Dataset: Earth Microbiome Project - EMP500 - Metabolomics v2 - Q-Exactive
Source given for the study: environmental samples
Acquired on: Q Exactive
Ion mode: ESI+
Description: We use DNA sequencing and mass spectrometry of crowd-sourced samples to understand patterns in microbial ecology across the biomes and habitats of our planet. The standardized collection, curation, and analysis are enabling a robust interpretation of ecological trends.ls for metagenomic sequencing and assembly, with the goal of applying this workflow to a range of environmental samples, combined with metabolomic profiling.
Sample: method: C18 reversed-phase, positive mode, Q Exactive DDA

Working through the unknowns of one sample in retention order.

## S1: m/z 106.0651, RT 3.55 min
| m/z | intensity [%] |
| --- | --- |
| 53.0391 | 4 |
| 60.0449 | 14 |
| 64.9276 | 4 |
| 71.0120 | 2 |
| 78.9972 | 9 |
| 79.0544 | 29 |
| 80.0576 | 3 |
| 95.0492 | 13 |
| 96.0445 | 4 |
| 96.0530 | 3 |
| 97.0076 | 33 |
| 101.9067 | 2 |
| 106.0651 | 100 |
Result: The ion is C7H8N+. Possibly formed in the source.

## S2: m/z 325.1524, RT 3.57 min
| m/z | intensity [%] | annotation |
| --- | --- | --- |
| 70.0655 | 4 |  |
| 79.0546 | 4 |  |
| 84.0808 | 6 | C5H10N+ |
| 107.0491 | 6 | C7H7O+ |
| 120.0814 | 4 |  |
| 130.0649 | 20 | C9H8N+ |
| 146.0575 | 18 | C7H9NNaO+ |
| 156.0809 | 21 | C11H10N+ |
| 171.0214 | 4 |  |
| 174.0913 | 10 | C11H12NO+ |
| 184.0729 | 6 | C10H11NNaO+ |
| 202.0838 | 100 | C10H13NNaO2+ |
| 281.1625 | 12 | C16H22N2NaO+ |
| 325.1528 | 32 | C17H22N2NaO3+ precursor |
Result: Tentative composition C17H22N2NaO3+. Estimated probability 0.74.

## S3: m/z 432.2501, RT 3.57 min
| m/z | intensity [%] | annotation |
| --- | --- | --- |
| 72.0810 | 8 | C4H10N+ |
| 86.0965 | 49 | C5H12N+ |
| 120.0813 | 9 | C8H10N+ |
| 166.0862 | 15 | C9H12NO2+ |
| 179.0945 | 7 |  |
| 193.0972 | 52 | C10H13N2O2+ |
| 205.0975 | 11 | C11H13N2O2+ |
| 261.1591 | 15 | C15H21N2O2+ |
| 263.1757 | 39 | C15H23N2O2+ |
| 289.1552 | 11 | C16H21N2O3+ |
| 307.1648 | 18 | C16H23N2O4+ |
| 308.1730 | 100 | C16H24N2O4+• |
| 319.1656 | 20 | C17H23N2O4+ |
| 432.2519 | 74 | C23H34N3O5+ precursor |
Result: Tentative composition C23H34N3O5+. Another ion of the same compound would help confirm this. Estimated probability 0.56.

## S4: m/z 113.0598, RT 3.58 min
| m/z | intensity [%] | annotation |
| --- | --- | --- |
| 55.0184 | 100 | C3H3O+ |
| 71.9296 | 3 |  |
| 72.9374 | 15 |  |
| 90.9477 | 9 |  |
| 96.0808 | 2 |  |
| 113.0597 | 14 | C6H9O2+ precursor |
Result: The ion is C6H9O2+. This scan alone may not settle the call. Estimated probability 0.97.
Possible structures for C6H10O3 [M+H-H2O]+ (probability): 2-hydroxypropyl prop-2-enoate, C=CC(=O)OCC(C)O, p=0.08 | 3-hydroxypropyl prop-2-enoate, C=CC(=O)OCCCO, p=0.03 | none of these, p=0.89

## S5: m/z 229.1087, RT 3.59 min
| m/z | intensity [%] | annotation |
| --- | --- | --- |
| 70.0655 | 22 | C4H8N+ |
| 86.0966 | 3 |  |
| 116.0706 | 2 |  |
| 126.0247 | 3 |  |
| 127.0330 | 2 |  |
| 159.0919 | 2 | C10H11N2+ |
| 169.1008 | 1 |  |
| 185.0984 | 4 |  |
| 186.1026 | 50 | C11H12N3+ |
| 201.1138 | 6 | C11H13N4+ |
| 229.1083 | 100 | C12H13N4O+ precursor |
Result: Tentative composition C12H13N4O+. This scan alone may not settle the call. Estimated probability 0.71.
Possible structures for C12H12N4O [M+H]+ (probability): CC1(C)CC2(C)OC(=N)C1(C#N)C2(C#N)C#N, p=0.25 | none of these, p=0.75

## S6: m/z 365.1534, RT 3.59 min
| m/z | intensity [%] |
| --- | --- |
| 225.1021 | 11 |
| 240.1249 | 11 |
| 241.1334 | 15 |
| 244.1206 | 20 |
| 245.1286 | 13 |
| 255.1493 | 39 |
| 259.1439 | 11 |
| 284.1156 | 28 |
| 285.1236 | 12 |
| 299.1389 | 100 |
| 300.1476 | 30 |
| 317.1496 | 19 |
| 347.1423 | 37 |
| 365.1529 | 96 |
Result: Candidate ion formulas, none certain: C18H25N2O4S+ (94% of fragment height). Top candidate: [M+H]+ of C18H24N2O4S. Under C18H25N2O4S+: fragments: 347.1423 C18H23N2O3S+, 317.1496 C17H21N2O4+, 299.1389 C17H19N2O3+, 285.1236 C16H17N2O3+, 259.1439 C15H19N2O2+, 255.1493 C16H19N2O+, 245.1286 C14H17N2O2+, 241.1334 C15H17N2O+, 225.1021 C14H13N2O+. Losses from the precursor: H2O to 347.1423, CH4S to 317.1496.

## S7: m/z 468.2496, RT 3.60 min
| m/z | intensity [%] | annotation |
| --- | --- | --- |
| 271.1441 | 4 | C16H19N2O2+ |
| 285.1599 | 5 | C17H21N2O2+ |
| 343.1652 | 16 | C19H23N2O4+ |
| 344.1731 | 100 | C19H24N2O4+• |
| 468.2490 | 25 | C26H34N3O5+ precursor |
Result: Tentative composition C26H34N3O5+. Another ion of the same compound would help confirm this. Estimated probability 0.58.

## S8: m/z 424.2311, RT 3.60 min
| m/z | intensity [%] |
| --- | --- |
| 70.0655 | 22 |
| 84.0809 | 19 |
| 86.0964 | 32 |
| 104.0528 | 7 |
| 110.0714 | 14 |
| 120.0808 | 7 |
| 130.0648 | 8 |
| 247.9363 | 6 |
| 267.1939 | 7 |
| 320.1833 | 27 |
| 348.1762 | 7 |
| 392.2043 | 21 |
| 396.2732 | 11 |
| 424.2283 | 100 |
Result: Losses from the precursor: CH4O to 392.2043. Small ions: 130.0648 C9H8N+, 120.0808 C8H10N+, 110.0714 C5H8N3+, 86.0964 C5H12N+, 84.0809 C5H10N+, 70.0655 C4H8N+. Possible markers: 130.0648 (indole methylene), 120.0808 (phenylalanine immonium), 110.0714 (histidine immonium).

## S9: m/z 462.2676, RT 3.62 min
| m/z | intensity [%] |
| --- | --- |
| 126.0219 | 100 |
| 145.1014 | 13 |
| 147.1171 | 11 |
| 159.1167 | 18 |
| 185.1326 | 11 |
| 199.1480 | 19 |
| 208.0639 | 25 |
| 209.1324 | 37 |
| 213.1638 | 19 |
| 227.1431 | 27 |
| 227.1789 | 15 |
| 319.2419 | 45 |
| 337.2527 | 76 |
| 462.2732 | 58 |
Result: Candidate ion formulas, none certain: C26H40NO4S+ (100% of fragment height). Top candidate: [M+H]+ of C26H39NO4S. Under C26H40NO4S+: fragment formulas: 337.2527 C24H33O+, 319.2419 C24H31+, 227.1789 C17H23+, 227.1431 C16H19O+, 213.1638 C16H21+, 209.1324 C16H17+, 208.0639 C7H14NO4S+, 199.1480 C15H19+, 185.1326 C14H17+, 159.1167 C12H15+, 147.1171 C11H15+, 145.1014 C11H13+, 126.0219 C2H8NO3S+.

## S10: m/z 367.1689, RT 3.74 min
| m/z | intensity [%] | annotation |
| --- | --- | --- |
| 75.0266 | 22 | C3H7S+ |
| 98.0601 | 68 | C5H8NO+ |
| 108.0808 | 64 | C7H10N+ |
| 134.0964 | 4 |  |
| 136.0757 | 19 | C8H10NO+ |
| 150.0914 | 70 | C9H12NO+ |
| 168.1020 | 100 | C9H14NO2+ |
| 178.0863 | 50 | C10H12NO2+ |
| 196.0968 | 25 | C10H14NO3+ |
| 279.1526 | 6 | C15H23N2OS+ |
| 321.1632 | 20 | C17H25N2O2S+ |
| 339.1743 | 5 | C17H27N2O3S+ |
| 349.1582 | 16 | C18H25N2O3S+ |
| 367.1689 | 5 | C18H27N2O4S+ precursor |
Result: Tentative composition C18H27N2O4S+. Estimated probability 0.60.

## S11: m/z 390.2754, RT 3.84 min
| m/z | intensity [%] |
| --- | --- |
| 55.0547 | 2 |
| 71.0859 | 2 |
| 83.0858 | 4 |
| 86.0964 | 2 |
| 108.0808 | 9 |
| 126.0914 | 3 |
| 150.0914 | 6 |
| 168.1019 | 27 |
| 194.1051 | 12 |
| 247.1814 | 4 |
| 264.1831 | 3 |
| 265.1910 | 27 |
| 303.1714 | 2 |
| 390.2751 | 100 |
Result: Candidate ion formulas, none certain: C22H36N3O3+ (98% of fragment height). Top candidate: [M+H]+ of C22H35N3O3. Under C22H36N3O3+: fragment formulas: 303.1714 C17H23N2O3+, 265.1910 C15H25N2O2+, 247.1814 C15H23N2O+, 168.1019 C9H14NO2+, 150.0914 C9H12NO+, 126.0914 C7H12NO+, 108.0808 C7H10N+, 86.0964 C5H12N+, 83.0858 C6H11+, 71.0859 C5H11+, 55.0547 C4H7+.

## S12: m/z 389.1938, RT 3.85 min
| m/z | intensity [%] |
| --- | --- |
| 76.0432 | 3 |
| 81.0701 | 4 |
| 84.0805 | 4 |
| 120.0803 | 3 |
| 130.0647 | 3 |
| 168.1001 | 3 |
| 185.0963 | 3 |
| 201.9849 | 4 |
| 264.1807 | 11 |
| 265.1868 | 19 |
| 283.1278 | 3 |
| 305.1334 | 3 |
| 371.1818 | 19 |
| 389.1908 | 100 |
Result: Small ions: 130.0647 C9H8N+, 120.0803 C8H10N+, 84.0805 C5H10N+, 81.0701 C6H9+. Possible markers: 130.0647 (indole methylene), 120.0803 (phenylalanine immonium), 84.0805 (lysine or pipecolate immonium).

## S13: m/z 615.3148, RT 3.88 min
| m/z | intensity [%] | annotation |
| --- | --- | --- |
| 86.0965 | 16 | C5H12N+ |
| 146.0574 | 16 | C7H9NNaO+ |
| 148.0732 | 30 | C7H11NNaO+ |
| 190.0836 | 37 | C9H13NNaO2+ |
| 202.0837 | 100 | C10H13NNaO2+ |
| 313.1525 | 27 | C16H22N2NaO3+ |
| 315.1698 | 15 | C18H23N2O3+ |
| 325.1523 | 24 | C17H22N2NaO3+ |
| 365.1457 | 23 | C16H21N4O6+ |
| 366.1548 | 28 |  |
| 490.2292 | 13 |  |
| 491.2386 | 18 | C26H34N3NaO5+• |
| 492.2432 | 17 |  |
| 615.3190 | 65 | C33H44N4NaO6+ precursor |
Result: [M+Na]+ of C33H44N4O6; best candidate, uncertain: Urobilinogen, CCC1=C(C)C(Cc2[nH]c(Cc3[nH]c(CC4NC(=O)C(C)=C4CC)c(C)c3CCC(=O)O)c(CCC(=O)O)c2C)NC1=O. Likely class: Tetrapyrroles and derivatives. Estimated probability 0.67.
Possible structures for C33H44N4O6 [M+Na]+ (probability): Urobilinogen, CCC1=C(C)C(Cc2[nH]c(Cc3[nH]c(CC4NC(=O)C(C)=C4CC)c(C)c3CCC(=O)O)c(CCC(=O)O)c2C)NC1=O, p=0.67 | CCC1=C(C)C(Cc2[nH]c(Cc3[nH]c(CC4NC(=O)C(CC)=C4C)c(C)c3CCC(=O)O)c(CCC(=O)O)c2C)NC1=O, p=0.08 | none of these, p=0.25

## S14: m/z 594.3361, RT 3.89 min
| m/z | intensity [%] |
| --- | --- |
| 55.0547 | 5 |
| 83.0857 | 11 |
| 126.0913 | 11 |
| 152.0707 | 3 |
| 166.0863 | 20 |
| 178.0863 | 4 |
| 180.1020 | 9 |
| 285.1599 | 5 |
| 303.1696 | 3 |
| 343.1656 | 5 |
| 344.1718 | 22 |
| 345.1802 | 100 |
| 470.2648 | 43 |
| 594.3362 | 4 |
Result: Tentative composition C33H45N4O6+. What was isolated is the M+1 isotope of that ion. Estimated probability 0.70.

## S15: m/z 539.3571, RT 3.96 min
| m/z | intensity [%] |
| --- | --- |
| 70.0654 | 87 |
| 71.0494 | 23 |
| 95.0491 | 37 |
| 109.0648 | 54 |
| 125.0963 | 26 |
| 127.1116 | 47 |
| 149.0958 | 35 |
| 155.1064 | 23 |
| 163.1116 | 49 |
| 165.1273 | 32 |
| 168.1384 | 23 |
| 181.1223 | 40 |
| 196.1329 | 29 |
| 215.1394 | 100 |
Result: Small ions: 168.1384 C10H18NO+, 165.1273 C11H17O+, 163.1116 C11H15O+, 155.1064 C9H15O2+, 149.0958 C10H13O+, 127.1116 C8H15O+, 125.0963 C8H13O+, 109.0648 C7H9O+, 95.0491 C6H7O+, 71.0494 C4H7O+, 70.0654 C4H8N+. Possible markers: 70.0654 (proline immonium).

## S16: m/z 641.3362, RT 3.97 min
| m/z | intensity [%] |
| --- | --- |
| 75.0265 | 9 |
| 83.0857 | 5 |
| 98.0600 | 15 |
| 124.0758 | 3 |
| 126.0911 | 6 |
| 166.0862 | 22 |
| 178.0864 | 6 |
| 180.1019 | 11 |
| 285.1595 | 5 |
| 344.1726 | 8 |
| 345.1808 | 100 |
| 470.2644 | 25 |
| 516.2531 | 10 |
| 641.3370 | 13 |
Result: Small ions: 126.0911 C7H12NO+, 98.0600 C5H8NO+.

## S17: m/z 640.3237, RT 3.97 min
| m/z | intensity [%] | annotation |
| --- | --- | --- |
| 75.0266 | 4 |  |
| 98.0601 | 11 | C5H8NO+ |
| 166.0863 | 6 | C9H12NO2+ |
| 180.1016 | 5 | C10H14NO2+ |
| 285.1596 | 7 | C13H27NaO3P+ |
| 286.1625 | 6 | C12H25NNaO5+ |
| 343.1653 | 30 | C15H29NaO5P+ |
| 344.1717 | 91 | C16H26NO7+ |
| 345.1773 | 100 |  |
| 468.2513 | 4 | C24H39NO6P+ |
| 469.2522 | 12 | C19H43NaO9P+ |
| 470.2644 | 9 | C22H42NNaO6P+ |
| 516.2500 | 8 | C28H39NO6P+ |
| 640.3231 | 9 | C30H52NNaO10P+ precursor |
Result: A weak lead: PC 22:4;O2, C30H52NO10P, [M+Na]+. This scan alone may not settle the call. Estimated probability 0.56.

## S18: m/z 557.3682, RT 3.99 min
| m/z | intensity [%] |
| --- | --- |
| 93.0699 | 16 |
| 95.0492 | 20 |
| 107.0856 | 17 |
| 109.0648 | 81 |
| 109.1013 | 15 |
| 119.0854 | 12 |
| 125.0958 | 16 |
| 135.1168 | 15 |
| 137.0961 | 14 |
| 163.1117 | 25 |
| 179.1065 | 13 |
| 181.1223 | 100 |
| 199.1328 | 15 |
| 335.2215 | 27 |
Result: Small ions: 163.1117 C11H15O+, 137.0961 C9H13O+, 135.1168 C10H15+, 125.0958 C8H13O+, 119.0854 C9H11+, 109.1013 C8H13+, 109.0648 C7H9O+, 107.0856 C8H11+, 95.0492 C6H7O+, 93.0699 C7H9+.

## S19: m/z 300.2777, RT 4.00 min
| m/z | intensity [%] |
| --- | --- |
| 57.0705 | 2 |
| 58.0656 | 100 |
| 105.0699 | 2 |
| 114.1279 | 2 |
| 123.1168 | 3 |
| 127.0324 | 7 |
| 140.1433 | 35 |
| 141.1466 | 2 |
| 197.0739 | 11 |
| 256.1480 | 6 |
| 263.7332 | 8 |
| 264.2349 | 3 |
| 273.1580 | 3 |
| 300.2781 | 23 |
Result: Small ions: 58.0656 C3H8N+.

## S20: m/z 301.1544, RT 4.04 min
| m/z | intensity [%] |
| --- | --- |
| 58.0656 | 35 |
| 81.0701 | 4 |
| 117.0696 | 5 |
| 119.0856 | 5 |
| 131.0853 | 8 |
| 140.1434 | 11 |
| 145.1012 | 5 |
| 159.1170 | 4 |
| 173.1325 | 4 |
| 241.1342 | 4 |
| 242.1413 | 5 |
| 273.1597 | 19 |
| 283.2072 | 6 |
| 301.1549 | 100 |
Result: Candidate ion formulas, none certain: C17H21N2O3+ (91% of fragment height). Top candidate: [M+H]+ of C17H20N2O3. Under C17H21N2O3+: fragment formulas: 273.1597 C16H21N2O2+, 241.1342 C15H17N2O+, 173.1325 C13H17+, 159.1170 C12H15+, 145.1012 C11H13+, 131.0853 C10H11+, 119.0856 C9H11+, 117.0696 C9H9+, 81.0701 C6H9+, 58.0656 C3H8N+. Losses from the precursor: CO to 273.1597, C2H4O2 to 241.1342.

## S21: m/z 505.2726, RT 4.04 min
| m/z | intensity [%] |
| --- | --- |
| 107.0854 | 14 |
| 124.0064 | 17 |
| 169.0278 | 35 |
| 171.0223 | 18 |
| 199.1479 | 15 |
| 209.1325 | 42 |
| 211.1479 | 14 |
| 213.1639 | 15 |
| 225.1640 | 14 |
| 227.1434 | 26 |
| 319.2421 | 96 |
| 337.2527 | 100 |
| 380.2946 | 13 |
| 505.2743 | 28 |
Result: Candidate ion formulas, none certain: C27H41N2O5S+ (100% of fragment height). Top candidate: [M+NH4]+ of C27H37NO5S. Under C27H41N2O5S+: main product ions: 380.2946 C26H38NO+, 227.1434 C16H19O+, 225.1640 C17H21+, 213.1639 C16H21+, 211.1479 C16H19+, 199.1479 C15H19+, 124.0064 C2H6NO3S+, 107.0854 C8H11+.

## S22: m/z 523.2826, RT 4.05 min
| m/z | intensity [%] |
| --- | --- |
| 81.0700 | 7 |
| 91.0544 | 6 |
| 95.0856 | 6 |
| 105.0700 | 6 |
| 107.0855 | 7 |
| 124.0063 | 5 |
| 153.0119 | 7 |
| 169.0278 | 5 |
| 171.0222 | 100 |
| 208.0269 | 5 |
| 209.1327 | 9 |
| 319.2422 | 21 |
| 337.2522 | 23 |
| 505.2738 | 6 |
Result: Candidate ion formulas, none certain: C27H43N2O6S+ (100% of fragment height). Small ions: 107.0855 C8H11+, 105.0700 C8H9+, 95.0856 C7H11+, 91.0544 C7H7+, 81.0700 C6H9+.

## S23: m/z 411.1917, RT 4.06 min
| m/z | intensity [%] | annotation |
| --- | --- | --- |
| 107.0491 | 12 | C7H7O+ |
| 122.0599 | 3 |  |
| 124.0755 | 5 | C7H10NO+ |
| 138.0913 | 4 |  |
| 214.1235 | 3 |  |
| 242.1165 | 7 |  |
| 244.1209 | 12 | C14H16N2O2+• |
| 245.1286 | 34 | C14H17N2O2+ |
| 258.1363 | 7 |  |
| 259.1444 | 4 | C15H19N2O2+ |
| 286.1317 | 8 |  |
| 287.1391 | 100 | C16H19N2O3+ |
| 304.1419 | 7 |  |
| 305.1497 | 67 | C16H21N2O4+ |
Result: [M+H]+ of C23H26N2O5; best candidate, uncertain: COc1cc(C=CC(=O)NCCCCNC(=O)C=Cc2ccc(O)cc2)ccc1O. This scan alone may not settle the call. Estimated probability 0.58.
Possible structures for C23H26N2O5 [M+H]+ (probability): COc1cc(C=CC(=O)NCCCCNC(=O)C=Cc2ccc(O)cc2)ccc1O, p=0.58 | Coumaroyl feruloylputrescine, COc1cc(C=CC(=O)N(CCCCN)C(=O)C=Cc2ccc(O)cc2)ccc1O, p=0.03 | none of these, p=0.39

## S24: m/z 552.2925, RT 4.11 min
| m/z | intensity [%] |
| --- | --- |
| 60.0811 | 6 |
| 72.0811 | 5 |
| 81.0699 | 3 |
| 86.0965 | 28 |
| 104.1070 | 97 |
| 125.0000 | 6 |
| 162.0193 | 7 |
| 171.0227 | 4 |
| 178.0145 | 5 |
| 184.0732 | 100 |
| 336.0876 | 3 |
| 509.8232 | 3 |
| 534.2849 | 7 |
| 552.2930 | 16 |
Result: Small ions: 104.1070 C5H14NO+, 86.0965 C5H12N+, 60.0811 C3H10N+. Possible markers: 104.1070 (choline).

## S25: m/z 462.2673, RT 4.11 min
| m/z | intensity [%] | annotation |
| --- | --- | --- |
| 107.0855 | 15 | C8H11+ |
| 126.0219 | 100 | C2H8NO3S+ |
| 145.1012 | 13 | C11H13+ |
| 159.1168 | 19 | C12H15+ |
| 185.1324 | 14 | C14H17+ |
| 199.1480 | 24 | C15H19+ |
| 208.0638 | 25 | C7H14NO4S+ |
| 209.1324 | 44 | C16H17+ |
| 213.1636 | 22 | C16H21+ |
| 227.1433 | 35 | C16H19O+ |
| 227.1785 | 17 |  |
| 319.2419 | 45 | C24H31+ |
| 337.2525 | 68 | C24H33O+ |
| 462.2670 | 53 | C26H40NO4S+ precursor |
Result: Tentative composition C26H40NO4S+. Estimated probability 0.64.

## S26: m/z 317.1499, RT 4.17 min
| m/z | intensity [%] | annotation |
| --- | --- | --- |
| 81.0700 | 30 | C6H9+ |
| 95.0856 | 32 | C7H11+ |
| 105.0698 | 33 | C8H9+ |
| 109.1013 | 30 | C8H13+ |
| 117.0700 | 29 | C9H9+ |
| 119.0858 | 31 | C9H11+ |
| 131.0854 | 35 | C10H11+ |
| 133.1012 | 28 | C10H13+ |
| 143.0856 | 33 | C11H11+ |
| 225.1639 | 33 |  |
| 229.1350 | 29 |  |
| 257.1288 | 100 | C15H17N2O2+ |
| 285.1231 | 61 | C16H17N2O3+ |
| 299.2004 | 72 |  |
Result: Likely formula C17H20N2O4 ([M+H]+, ion C17H21N2O4+). This scan alone may not settle the call. Estimated probability 0.79.

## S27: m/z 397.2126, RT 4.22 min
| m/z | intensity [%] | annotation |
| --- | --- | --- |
| 81.0701 | 6 | C6H9+ |
| 95.0855 | 4 | C7H11+ |
| 107.0491 | 13 | C7H7O+ |
| 107.0857 | 4 | C8H11+ |
| 108.0808 | 5 | C7H10N+ |
| 109.0649 | 5 | C7H9O+ |
| 166.0867 | 7 | C9H12NO2+ |
| 168.1020 | 22 | C9H14NO2+ |
| 193.1224 | 8 | C12H17O2+ |
| 194.0811 | 7 | C10H12NO3+ |
| 272.1281 | 100 | C16H18NO3+ |
| 273.1585 | 6 |  |
| 291.1696 | 16 | C16H23N2O3+ |
| 379.2993 | 4 |  |
Result: Likely formula C23H28N2O4 ([M+H]+, ion C23H29N2O4+). Likely class: Cinnamic acids and derivatives. This scan alone may not settle the call. Estimated probability 0.77.
Possible structures for C23H28N2O4 [M+H]+ (probability): COc1cc(CCC(=O)NCCCCNC(=O)C=Cc2ccccc2)ccc1O (in silico), p=0.16 | none of these, p=0.84

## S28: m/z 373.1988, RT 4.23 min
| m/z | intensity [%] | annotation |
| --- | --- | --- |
| 81.0699 | 7 | C6H9+ |
| 95.0853 | 8 | C7H11+ |
| 107.0858 | 7 | C8H11+ |
| 119.0852 | 7 | C9H11+ |
| 145.1010 | 6 | C11H13+ |
| 147.1164 | 8 | C11H15+ |
| 159.1168 | 10 | C12H15+ |
| 202.0839 | 31 |  |
| 247.1692 | 8 | C16H23O2+ |
| 325.1526 | 9 |  |
| 337.2542 | 7 |  |
| 355.1905 | 17 |  |
| 355.2631 | 34 |  |
| 373.1983 | 100 | C20H30NaO5+ precursor |
Result: Likely formula C20H30O5 ([M+Na]+, ion C20H30NaO5+). Estimated probability 0.80.

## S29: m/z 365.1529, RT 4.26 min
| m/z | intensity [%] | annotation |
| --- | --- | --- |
| 75.0266 | 100 | C3H7S+ |
| 148.0757 | 8 | C9H10NO+ |
| 166.0863 | 15 | C9H12NO2+ |
| 203.1177 | 11 | C12H15N2O+ |
| 229.1336 | 27 | C14H17N2O+ |
| 245.1283 | 16 | C14H17N2O2+ |
| 257.1286 | 8 | C15H17N2O2+ |
| 263.1391 | 19 | C14H19N2O3+ |
| 271.1440 | 15 | C16H19N2O2+ |
| 289.1546 | 23 | C16H21N2O3+ |
| 319.1483 | 6 | C17H23N2O2S+ |
| 337.1582 | 10 | C17H25N2O3S+ |
| 347.1423 | 9 | C18H23N2O3S+ |
| 365.1530 | 7 | C18H25N2O4S+ precursor |
Result: Likely formula C18H24N2O4S ([M+H]+, ion C18H25N2O4S+). Estimated probability 0.77.
